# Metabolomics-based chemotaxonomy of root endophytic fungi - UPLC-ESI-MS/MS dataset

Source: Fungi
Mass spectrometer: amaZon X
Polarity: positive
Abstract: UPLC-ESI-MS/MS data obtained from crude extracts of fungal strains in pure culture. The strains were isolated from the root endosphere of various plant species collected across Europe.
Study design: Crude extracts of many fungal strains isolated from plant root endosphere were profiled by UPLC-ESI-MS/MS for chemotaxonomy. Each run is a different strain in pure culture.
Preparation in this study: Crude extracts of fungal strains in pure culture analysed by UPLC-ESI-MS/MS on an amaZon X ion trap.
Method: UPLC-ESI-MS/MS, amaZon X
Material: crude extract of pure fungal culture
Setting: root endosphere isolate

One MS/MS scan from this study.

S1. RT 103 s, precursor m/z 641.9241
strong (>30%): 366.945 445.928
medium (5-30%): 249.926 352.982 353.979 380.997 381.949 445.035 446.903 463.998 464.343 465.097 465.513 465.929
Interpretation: Likely inorganic or metal-containing ion.
